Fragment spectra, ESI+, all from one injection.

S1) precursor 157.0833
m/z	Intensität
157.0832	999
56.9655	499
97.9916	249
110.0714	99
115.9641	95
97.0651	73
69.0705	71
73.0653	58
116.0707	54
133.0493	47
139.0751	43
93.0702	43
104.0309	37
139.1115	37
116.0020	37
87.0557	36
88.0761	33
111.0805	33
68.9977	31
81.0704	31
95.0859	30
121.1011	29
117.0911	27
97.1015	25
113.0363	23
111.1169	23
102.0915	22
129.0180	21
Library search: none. No confident formula. Low-mass fragments fit 117.0911 C6H13O2+, 116.0707 C5H10NO2+, 110.0714 C5H8N3+. Possible markers: 110.0714 (histidine immonium). Retention time: 36.8 min.

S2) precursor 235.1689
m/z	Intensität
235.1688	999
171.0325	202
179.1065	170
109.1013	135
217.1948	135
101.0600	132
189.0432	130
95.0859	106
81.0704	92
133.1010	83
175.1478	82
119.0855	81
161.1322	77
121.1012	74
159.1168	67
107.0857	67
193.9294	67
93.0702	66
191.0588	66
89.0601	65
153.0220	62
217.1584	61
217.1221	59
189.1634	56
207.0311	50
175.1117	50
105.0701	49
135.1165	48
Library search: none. No confident formula. Low-mass fragments fit 161.1322 C12H17+, 159.1168 C12H15+, 135.1165 C10H15+, 133.1010 C10H13+, 119.0855 C9H11+, 109.1013 C8H13+, 107.0857 C8H11+, 105.0701 C8H9+, 101.0600 C5H9O2+, 95.0859 C7H11+, 93.0702 C7H9+. Retention time: 36.8 min.

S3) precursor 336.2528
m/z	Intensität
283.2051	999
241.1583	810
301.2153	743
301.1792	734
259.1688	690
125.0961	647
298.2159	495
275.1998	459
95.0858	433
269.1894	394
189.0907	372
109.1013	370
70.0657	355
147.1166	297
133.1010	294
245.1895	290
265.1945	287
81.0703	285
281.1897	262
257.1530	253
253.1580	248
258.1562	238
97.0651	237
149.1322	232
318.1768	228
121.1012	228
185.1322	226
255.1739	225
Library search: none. No confident formula. Low-mass fragments fit 149.1322 C11H17+, 147.1166 C11H15+, 133.1010 C10H13+, 125.0961 C8H13O+, 109.1013 C8H13+, 97.0651 C6H9O+, 95.0858 C7H11+. Retention time: 37.0 min.

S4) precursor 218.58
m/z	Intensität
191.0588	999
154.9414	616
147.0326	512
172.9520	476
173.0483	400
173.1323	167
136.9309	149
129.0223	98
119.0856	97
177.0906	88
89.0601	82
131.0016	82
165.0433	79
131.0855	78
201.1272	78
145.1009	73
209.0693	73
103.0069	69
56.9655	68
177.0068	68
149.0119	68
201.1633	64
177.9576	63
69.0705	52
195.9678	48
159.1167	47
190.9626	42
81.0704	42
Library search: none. No confident formula. Retention time: 37.5 min.

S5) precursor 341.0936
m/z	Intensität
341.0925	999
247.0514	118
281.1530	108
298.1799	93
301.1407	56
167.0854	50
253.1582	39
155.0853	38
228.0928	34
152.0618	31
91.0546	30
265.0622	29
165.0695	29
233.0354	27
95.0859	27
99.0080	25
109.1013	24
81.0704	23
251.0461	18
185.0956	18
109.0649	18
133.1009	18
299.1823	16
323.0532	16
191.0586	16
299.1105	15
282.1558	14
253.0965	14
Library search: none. No confident formula. Low-mass fragments fit 155.0853 C12H11+, 133.1009 C10H13+, 109.1013 C8H13+, 109.0649 C7H9O+, 99.0080 C4H3O3+, 95.0859 C7H11+. Retention time: 36.7 min.

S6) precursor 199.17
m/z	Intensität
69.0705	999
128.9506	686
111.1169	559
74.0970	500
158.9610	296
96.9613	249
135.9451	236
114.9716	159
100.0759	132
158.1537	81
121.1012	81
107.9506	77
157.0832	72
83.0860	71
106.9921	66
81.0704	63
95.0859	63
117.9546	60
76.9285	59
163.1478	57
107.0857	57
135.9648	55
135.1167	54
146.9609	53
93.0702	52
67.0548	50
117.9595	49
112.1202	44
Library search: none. No confident formula. Low-mass fragments fit 111.1169 C8H15+, 95.0859 C7H11+. Retention time: 36.9 min.

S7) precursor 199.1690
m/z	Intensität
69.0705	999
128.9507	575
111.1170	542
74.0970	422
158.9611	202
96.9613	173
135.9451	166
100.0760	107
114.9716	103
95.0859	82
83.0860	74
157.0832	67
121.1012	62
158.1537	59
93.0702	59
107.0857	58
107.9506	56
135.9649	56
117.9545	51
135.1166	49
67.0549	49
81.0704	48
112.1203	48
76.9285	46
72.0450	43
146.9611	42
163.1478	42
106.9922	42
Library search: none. No confident formula. Low-mass fragments fit 158.1537 C9H20NO+, 111.1170 C8H15+, 95.0859 C7H11+. Retention time: 37.6 min.

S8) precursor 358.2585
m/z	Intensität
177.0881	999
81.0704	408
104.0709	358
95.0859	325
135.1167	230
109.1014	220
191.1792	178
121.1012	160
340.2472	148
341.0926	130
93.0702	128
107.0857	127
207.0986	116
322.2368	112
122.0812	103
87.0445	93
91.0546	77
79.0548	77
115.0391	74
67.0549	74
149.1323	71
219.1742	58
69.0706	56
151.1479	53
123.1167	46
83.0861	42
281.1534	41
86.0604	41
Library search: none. No confident formula. Low-mass fragments fit 151.1479 C11H19+, 149.1323 C11H17+, 135.1167 C10H15+, 122.0812 C4H12NO3+, 115.0391 C5H7O3+, 109.1014 C8H13+, 107.0857 C8H11+, 104.0709 C4H10NO2+, 95.0859 C7H11+, 93.0702 C7H9+, 91.0546 C7H7+. Retention time: 37.2 min.

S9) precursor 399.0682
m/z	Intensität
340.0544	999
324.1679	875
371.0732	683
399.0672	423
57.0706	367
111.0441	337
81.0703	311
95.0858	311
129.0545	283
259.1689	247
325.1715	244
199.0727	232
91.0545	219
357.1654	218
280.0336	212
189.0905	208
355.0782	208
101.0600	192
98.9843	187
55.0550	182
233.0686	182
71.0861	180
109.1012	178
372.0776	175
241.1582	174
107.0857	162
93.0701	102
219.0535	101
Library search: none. No confident formula. Low-mass fragments fit 129.0545 C6H9O3+, 111.0441 C6H7O2+, 109.1012 C8H13+, 107.0857 C8H11+, 101.0600 C5H9O2+, 95.0858 C7H11+, 93.0701 C7H9+, 91.0545 C7H7+. Possible markers: 91.0545 (benzyl or tropylium). Retention time: 37.6 min.

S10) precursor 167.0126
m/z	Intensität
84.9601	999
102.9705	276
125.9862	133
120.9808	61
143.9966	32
Reads as inorganic or metal-containing ion. Retention time: 37.3 min.

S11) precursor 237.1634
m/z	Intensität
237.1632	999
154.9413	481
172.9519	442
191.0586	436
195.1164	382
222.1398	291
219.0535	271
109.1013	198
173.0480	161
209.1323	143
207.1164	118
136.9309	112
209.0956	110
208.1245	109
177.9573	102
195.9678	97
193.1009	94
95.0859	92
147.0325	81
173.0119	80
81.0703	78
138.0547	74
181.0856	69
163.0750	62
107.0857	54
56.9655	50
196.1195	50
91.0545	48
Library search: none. No confident formula. Low-mass fragments fit 109.1013 C8H13+, 107.0857 C8H11+, 95.0859 C7H11+, 91.0545 C7H7+. Retention time: 37.6 min.

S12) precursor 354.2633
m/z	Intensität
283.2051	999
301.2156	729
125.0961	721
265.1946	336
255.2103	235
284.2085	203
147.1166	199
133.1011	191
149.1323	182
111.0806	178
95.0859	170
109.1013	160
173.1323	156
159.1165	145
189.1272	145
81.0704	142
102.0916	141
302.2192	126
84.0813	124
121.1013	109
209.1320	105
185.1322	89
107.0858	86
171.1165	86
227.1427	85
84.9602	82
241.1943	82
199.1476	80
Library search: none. No confident formula. Low-mass fragments fit 149.1323 C11H17+, 147.1166 C11H15+, 133.1011 C10H13+, 125.0961 C8H13O+, 111.0806 C7H11O+, 109.1013 C8H13+, 107.0858 C8H11+, 102.0916 C5H12NO+, 95.0859 C7H11+. Retention time: 36.8 min.

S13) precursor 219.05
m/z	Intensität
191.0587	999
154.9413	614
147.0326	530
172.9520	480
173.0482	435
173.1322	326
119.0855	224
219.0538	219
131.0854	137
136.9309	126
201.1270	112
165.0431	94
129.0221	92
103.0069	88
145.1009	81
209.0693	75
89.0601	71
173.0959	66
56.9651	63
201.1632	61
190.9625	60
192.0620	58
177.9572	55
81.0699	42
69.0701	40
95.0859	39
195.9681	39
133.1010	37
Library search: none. No confident formula. Low-mass fragments fit 89.0601 C4H9O2+. Retention time: 37.7 min.

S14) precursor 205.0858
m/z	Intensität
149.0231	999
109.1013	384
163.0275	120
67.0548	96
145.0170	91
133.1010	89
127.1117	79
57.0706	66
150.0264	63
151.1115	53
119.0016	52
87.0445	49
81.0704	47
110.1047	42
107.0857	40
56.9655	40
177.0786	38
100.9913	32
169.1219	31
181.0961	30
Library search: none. No confident formula. Low-mass fragments fit 133.1010 C10H13+, 127.1117 C8H15O+. Retention time: 36.7 min.

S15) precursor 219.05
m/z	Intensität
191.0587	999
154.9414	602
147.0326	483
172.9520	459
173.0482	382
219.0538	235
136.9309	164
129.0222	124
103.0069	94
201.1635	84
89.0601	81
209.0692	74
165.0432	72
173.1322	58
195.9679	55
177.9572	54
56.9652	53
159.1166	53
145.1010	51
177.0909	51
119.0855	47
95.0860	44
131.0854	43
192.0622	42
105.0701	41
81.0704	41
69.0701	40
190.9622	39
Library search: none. No confident formula. Low-mass fragments fit 89.0601 C4H9O2+. Retention time: 37.0 min.

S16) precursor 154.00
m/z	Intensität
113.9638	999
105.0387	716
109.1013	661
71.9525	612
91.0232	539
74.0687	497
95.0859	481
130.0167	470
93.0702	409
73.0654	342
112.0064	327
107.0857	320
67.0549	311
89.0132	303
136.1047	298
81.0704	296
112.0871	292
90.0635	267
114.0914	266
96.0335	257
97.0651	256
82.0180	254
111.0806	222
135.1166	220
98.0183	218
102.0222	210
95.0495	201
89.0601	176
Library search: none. No confident formula. Retention time: 36.8 min.

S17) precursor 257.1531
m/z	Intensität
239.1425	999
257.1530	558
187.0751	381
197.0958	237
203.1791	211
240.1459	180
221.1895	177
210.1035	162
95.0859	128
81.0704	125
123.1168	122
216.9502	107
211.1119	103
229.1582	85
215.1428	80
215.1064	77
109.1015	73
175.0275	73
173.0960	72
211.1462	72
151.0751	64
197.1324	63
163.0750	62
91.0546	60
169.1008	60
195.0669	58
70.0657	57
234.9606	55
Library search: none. No confident formula. Low-mass fragments fit 169.1008 C13H13+, 151.0751 C9H11O2+, 123.1168 C9H15+, 109.1015 C8H13+, 95.0859 C7H11+, 91.0546 C7H7+. Retention time: 37.1 min.

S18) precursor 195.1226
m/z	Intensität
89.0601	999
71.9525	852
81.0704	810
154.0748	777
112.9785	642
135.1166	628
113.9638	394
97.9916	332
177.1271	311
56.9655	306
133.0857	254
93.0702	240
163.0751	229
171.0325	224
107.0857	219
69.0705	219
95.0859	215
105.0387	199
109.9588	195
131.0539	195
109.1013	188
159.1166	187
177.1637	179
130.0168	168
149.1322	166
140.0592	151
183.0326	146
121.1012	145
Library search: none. No confident formula. Low-mass fragments fit 133.0857 C6H13O3+, 89.0601 C4H9O2+. Possible markers: 133.0857 (polyethylene glycol unit), 89.0601 (polyethylene glycol unit). Retention time: 36.8 min.

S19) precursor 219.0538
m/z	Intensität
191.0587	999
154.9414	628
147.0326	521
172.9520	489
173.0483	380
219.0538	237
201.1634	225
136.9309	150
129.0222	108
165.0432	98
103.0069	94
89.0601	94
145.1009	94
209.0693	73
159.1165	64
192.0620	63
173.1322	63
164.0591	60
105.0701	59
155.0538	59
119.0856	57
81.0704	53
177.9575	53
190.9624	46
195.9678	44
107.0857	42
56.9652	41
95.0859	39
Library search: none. No confident formula. Low-mass fragments fit 89.0601 C4H9O2+. Retention time: 36.6 min.

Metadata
Organism: Aspergillus wentii
Acquired on: Q Exactive
Data set: FAC-MS A terreus
Tags: FAC-MS
Repository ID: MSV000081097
